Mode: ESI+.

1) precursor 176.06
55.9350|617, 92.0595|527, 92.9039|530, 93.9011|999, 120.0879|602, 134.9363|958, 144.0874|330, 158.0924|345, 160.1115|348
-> Likely inorganic or metal-containing ion. A better scan would help confirm this. (p = 0.78). tR 12.7 min.

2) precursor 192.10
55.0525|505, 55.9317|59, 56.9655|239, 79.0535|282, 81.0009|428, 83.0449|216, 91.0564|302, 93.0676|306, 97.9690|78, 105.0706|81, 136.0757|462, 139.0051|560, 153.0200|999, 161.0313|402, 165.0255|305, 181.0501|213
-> Likely inorganic or metal-containing ion. A better scan would help confirm this. (p = 0.78). tR 12.7 min.

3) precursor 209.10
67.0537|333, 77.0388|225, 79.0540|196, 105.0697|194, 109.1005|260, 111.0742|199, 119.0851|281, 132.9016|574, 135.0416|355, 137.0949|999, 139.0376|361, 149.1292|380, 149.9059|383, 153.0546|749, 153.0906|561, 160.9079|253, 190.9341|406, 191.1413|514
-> Likely inorganic or metal-containing ion. A better scan would help confirm this. (p = 0.78). tR 12.7 min.

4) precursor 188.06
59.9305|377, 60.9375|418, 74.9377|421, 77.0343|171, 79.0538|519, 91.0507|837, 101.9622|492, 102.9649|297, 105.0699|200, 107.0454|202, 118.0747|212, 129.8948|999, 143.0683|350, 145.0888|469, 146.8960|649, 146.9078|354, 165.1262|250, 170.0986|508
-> Likely inorganic or metal-containing ion. A better scan would help confirm this. (p = 0.78). tR 12.7 min.

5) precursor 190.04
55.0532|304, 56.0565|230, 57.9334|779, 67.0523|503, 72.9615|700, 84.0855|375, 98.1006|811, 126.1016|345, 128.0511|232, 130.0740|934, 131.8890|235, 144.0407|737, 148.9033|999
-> Likely inorganic or metal-containing ion. A better scan would help confirm this. (p = 0.78). tR 12.8 min.

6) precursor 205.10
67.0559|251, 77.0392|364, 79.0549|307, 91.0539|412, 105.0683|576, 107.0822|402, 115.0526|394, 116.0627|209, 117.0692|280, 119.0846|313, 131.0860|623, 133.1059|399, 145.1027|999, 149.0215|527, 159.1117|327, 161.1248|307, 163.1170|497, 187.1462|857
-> Low-mass fragments fit 91.0539 C7H7+. Formula: undetermined. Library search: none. tR 12.8 min.

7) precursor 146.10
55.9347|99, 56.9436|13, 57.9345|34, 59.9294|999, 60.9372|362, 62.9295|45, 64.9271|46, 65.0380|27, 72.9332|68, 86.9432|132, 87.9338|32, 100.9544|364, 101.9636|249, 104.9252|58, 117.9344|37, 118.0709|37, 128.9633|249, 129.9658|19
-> Likely inorganic or metal-containing ion. (p = 0.80). tR 12.8 min.

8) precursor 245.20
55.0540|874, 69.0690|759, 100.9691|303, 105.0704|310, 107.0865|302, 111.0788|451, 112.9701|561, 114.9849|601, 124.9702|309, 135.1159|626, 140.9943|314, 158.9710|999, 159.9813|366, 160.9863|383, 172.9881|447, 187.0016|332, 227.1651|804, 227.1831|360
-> Likely inorganic or metal-containing ion. A better scan would help confirm this. (p = 0.78). tR 12.9 min.

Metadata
Sample origin: Mus musculus
Mass spectrometer: ABI Sciex 5600 TripleTOF
Sample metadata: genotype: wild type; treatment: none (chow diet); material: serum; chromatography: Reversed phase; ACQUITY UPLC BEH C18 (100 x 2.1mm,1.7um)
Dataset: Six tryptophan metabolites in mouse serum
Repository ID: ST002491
